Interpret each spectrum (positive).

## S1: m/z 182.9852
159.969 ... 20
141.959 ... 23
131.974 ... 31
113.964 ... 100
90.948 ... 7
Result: Reads as inorganic or metal-containing ion. Retention 43 s.

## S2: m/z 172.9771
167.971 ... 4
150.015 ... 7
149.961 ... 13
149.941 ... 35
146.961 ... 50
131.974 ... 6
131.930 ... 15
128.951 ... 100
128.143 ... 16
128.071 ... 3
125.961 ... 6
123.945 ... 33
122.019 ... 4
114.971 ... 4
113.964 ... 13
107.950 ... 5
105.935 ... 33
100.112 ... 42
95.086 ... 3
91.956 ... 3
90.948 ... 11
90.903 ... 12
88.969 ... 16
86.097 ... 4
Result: Reads as inorganic or metal-containing ion. Retention 43 s.

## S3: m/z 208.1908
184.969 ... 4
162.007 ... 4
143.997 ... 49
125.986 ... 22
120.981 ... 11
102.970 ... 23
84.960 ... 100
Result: Tentative composition C10H26NO3+. The call may need more than this one scan. Much of the strong signal is not assigned to this ion. Retention 276 s.

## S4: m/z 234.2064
234.207 ... 100 (C12H28NO3+ precursor)
217.107 ... 20
199.097 ... 2
186.185 ... 33 (C11H24NO+ (CH4O2 lost))
173.081 ... 9
155.070 ... 5
122.081 ... 6 (C4H12NO3+)
118.086 ... 3 (C5H12NO2+)
111.044 ... 5
88.076 ... 4 (C4H10NO+)
77.897 ... 1
Result: Tentatively N,N-bis(2-hydroxyethyl)octan-1-amine oxide, CCCCCCCC[N+]([O-])(CCO)CCO (C12H27NO3, [M+H]+). Retention 337 s.
Structure candidates for C12H27NO3 [M+H]+, most likely first: N,N-bis(2-hydroxyethyl)octan-1-amine oxide, CCCCCCCC[N+]([O-])(CCO)CCO 0.53; something else 0.47

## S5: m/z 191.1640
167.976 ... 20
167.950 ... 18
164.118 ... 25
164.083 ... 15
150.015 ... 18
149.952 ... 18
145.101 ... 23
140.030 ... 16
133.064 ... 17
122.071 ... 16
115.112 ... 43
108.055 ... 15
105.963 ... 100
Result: Ion formula C10H23O3+; adduct and structure open. This scan alone may not settle the call. Retention 422 s.

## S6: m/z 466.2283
363.166 ... 7 (C16H27O9+)
345.155 ... 10 (C16H25O8+)
277.128 ... 21 (C12H21O7+)
259.118 ... 41 (C12H19O6+)
241.108 ... 10 (C12H17O5+)
191.091 ... 18 (C8H15O5+)
173.081 ... 32 (C8H13O4+)
155.070 ... 100 (C8H11O3+)
105.055 ... 14 (C4H9O3+)
87.044 ... 62 (C4H7O2+)
Result: [M+NH4]+ of C20H32O11, probably CC(O)CC(=O)OC(C)CC(=O)OC(C)CC(=O)OC(C)CC(=O)OC(C)CC(=O)O. Class: Carboxylic acids and derivatives. Retention 441 s.
Structure candidates for C20H32O11 [M+NH4]+, most likely first: CC(O)CC(=O)OC(C)CC(=O)OC(C)CC(=O)OC(C)CC(=O)OC(C)CC(=O)O 0.74; something else 0.26

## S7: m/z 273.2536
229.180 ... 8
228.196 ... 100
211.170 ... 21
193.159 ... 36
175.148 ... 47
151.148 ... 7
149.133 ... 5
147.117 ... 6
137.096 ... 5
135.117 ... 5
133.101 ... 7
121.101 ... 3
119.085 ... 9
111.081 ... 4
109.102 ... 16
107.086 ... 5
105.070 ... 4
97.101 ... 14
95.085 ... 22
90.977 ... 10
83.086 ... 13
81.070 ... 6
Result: Candidate ion formulas, none certain: C15H33N2O2+ (64% of fragment height). Neutral losses: C2H7N to 228.196. Low-mass fragments fit 151.148 C11H19+, 97.101 C7H13+, 95.085 C7H11+, 83.086 C6H11+, 81.070 C6H9+. Retention 497 s.

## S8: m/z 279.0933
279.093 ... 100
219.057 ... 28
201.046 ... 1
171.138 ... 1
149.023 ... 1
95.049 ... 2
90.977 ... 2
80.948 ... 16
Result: Tentative composition C18H16OP+. The call may need more than this one scan. Retention 514 s.

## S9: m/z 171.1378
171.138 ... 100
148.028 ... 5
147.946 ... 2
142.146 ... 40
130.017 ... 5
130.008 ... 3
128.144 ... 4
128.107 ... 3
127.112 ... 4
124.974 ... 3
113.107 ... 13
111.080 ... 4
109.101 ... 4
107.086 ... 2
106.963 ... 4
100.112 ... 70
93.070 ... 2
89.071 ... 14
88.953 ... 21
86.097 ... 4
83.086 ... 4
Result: Likely formula C10H18O2 ([M+H]+, ion C10H19O2+). Much of the strong signal is not assigned to this ion. Retention 518 s.

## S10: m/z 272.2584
272.259 ... 34 (C16H34NO2+ precursor)
254.248 ... 100 (C16H32NO+ (H2O lost))
100.076 ... 12 (C5H10NO+)
86.060 ... 5 (C4H8NO+)
Result: Likely formula C16H33NO2 ([M+H]+, ion C16H34NO2+). Retention 525 s.
Structure candidates for C16H33NO2 [M+H]+, most likely first: CCCCCCCCCCCCN1CCOC(O)C1 (in silico) 0.11; something else 0.89

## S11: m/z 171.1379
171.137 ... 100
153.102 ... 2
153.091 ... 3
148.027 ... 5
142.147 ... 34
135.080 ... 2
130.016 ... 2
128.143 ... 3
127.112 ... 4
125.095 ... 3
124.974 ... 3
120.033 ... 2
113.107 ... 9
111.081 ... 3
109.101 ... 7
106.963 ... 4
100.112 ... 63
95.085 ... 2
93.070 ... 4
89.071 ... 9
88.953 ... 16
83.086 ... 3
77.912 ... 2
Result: Likely formula C10H18O2 ([M+H]+, ion C10H19O2+). Retention 540 s.

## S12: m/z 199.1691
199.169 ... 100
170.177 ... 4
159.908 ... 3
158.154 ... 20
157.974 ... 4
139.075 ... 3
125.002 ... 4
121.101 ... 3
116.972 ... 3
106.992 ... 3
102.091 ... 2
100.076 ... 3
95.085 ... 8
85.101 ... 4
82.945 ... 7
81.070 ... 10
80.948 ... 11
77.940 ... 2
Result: Likely formula C12H22O2 ([M+H]+, ion C12H23O2+). Retention 561 s.

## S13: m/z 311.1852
311.186 ... 7 (C17H27O5+ precursor)
293.175 ... 9 (C17H25O4+ (H2O lost))
255.123 ... 20 (C13H19O5+ (C4H8 lost))
237.112 ... 89 (C13H17O4+ (C4H10O lost))
209.117 ... 100 (C12H17O3+)
191.107 ... 4
181.050 ... 4 (C9H9O4+)
153.055 ... 8 (C8H9O3+)
111.044 ... 4
Result: Likely formula C17H26O5 ([M+H]+, ion C17H27O5+). Retention 563 s.

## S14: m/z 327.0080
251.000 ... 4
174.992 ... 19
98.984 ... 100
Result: Tentative composition C9H19Cl3O4P+. Retention 565 s.
Structure candidates for C9H18Cl3O4P [M+H]+, most likely first: Tris(2-chloropropyl) phosphate, CC(Cl)COP(=O)(OCC(C)Cl)OCC(C)Cl 0.39; Tris(1-chloro-2-propyl)phosphate, CC(CCl)OP(=O)(OC(C)CCl)OC(C)CCl 0.17; bis(1-chloropropan-2-yl) 2-chloropropyl phosphate, CC(Cl)COP(=O)(OC(C)CCl)OC(C)CCl 0.06; 1-chloropropan-2-yl bis(2-chloropropyl) phosphate, CC(Cl)COP(=O)(OCC(C)Cl)OC(C)CCl 0.04; Tris(3-chloropropyl) phosphate, O=P(OCCCCl)(OCCCCl)OCCCCl 0.04; something else 0.30

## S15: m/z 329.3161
329.316 ... 13 (C19H41N2O2+ precursor)
268.264 ... 100 (C17H34NO+ (C2H7NO lost))
174.992 ... 4
98.984 ... 30
Result: [M+H]+ of C19H40N2O2; a weak lead is N,N-dimethyl-3-(tetradecanoylamino)propan-1-amine oxide, CCCCCCCCCCCCCC(=O)NCCC[N+](C)(C)[O-] or something close to it. Class: Fatty Acyls. Retention 571 s.
Structure candidates for C19H40N2O2 [M+H]+, most likely first: N,N-dimethyl-3-(tetradecanoylamino)propan-1-amine oxide, CCCCCCCCCCCCCC(=O)NCCC[N+](C)(C)[O-] 0.57; something else 0.43

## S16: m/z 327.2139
327.214 ... 100 (C16H32NaO5+ precursor)
311.828 ... 1
311.796 ... 2
309.290 ... 1
297.288 ... 3
268.263 ... 2
250.999 ... 2
249.257 ... 1
174.992 ... 5
109.101 ... 1
98.984 ... 37
95.086 ... 2 (C7H11+)
95.016 ... 14
81.070 ... 1
80.948 ... 4
77.006 ... 2
Result: Likely formula C16H32O5 ([M+Na]+, ion C16H32NaO5+). Another ion of the same compound would help confirm this. Retention 571 s.

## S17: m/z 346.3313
346.332 ... 100 (C20H44NO3+ precursor)
328.320 ... 3
285.298 ... 4
284.295 ... 40 (C18H38NO+ (C2H6O2 lost))
275.202 ... 3
137.096 ... 4 (C9H13O+)
127.076 ... 3 (C7H11O2+)
119.086 ... 2 (C9H11+)
113.060 ... 3 (C6H9O2+)
109.101 ... 5 (C8H13+)
109.065 ... 4 (C7H9O+)
107.049 ... 2
105.070 ... 3 (C8H9+)
102.091 ... 5 (C5H12NO+)
99.044 ... 8 (C5H7O2+)
98.984 ... 3
97.065 ... 4 (C6H9O+)
95.086 ... 10 (C7H11+)
95.049 ... 13 (C6H7O+)
95.016 ... 7
93.070 ... 3 (C7H9+)
90.977 ... 6
88.076 ... 6 (C4H10NO+)
85.065 ... 4 (C5H9O+)
81.070 ... 8 (C6H9+)
81.034 ... 3 (C5H5O+)
80.948 ... 9
79.054 ... 3 (C6H7+)
Result: Tentative composition C20H44NO3+. Retention 572 s.

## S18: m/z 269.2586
269.259 ... 100 (C16H33N2O+ precursor)
251.201 ... 18
226.253 ... 11 (C15H32N+ (HNCO lost))
149.133 ... 4
135.117 ... 3 (C10H15+)
123.117 ... 3 (C9H15+)
121.101 ... 5 (C9H13+)
109.101 ... 8 (C8H13+)
107.086 ... 4 (C8H11+)
97.101 ... 6 (C7H13+)
97.065 ... 4 (C6H9O+)
95.085 ... 8 (C7H11+)
95.049 ... 3 (C6H7O+)
93.070 ... 3 (C7H9+)
83.086 ... 11 (C6H11+)
82.945 ... 4
81.070 ... 5 (C6H9+)
81.034 ... 5 (C5H5O+)
80.996 ... 3
80.948 ... 9
79.054 ... 4 (C6H7+)
77.948 ... 4
Result: Tentative composition C16H33N2O+. Another ion of the same compound would help confirm this. Retention 576 s.

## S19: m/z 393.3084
393.309 ... 100 (C21H42N2NaO3+ precursor)
335.303 ... 43 (C19H40N2NaO+ (C2H2O2 lost))
290.246 ... 33 (C17H33NNaO+)
268.263 ... 18 (C17H34NO+)
126.053 ... 32 (C4H9NNaO2+)
Result: Likely Myristamidopropyl betaine, CCCCCCCCCCCCCC(=O)NCCC[N+](C)(C)CC(=O)[O-] or a close isomer (C21H42N2O3, [M+Na]+). Class: Carboxylic acids and derivatives. Retention 578 s.
Structure candidates for C21H42N2O3 [M+Na]+, most likely first: Myristamidopropyl betaine, CCCCCCCCCCCCCC(=O)NCCC[N+](C)(C)CC(=O)[O-] 0.74; something else 0.26

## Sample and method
Instrument: Q Exactive
Run details: run type: blank
Data set: Moorea2021 Diel PearlJam Recharge
Keywords: Coral reefs, DOM
Accession: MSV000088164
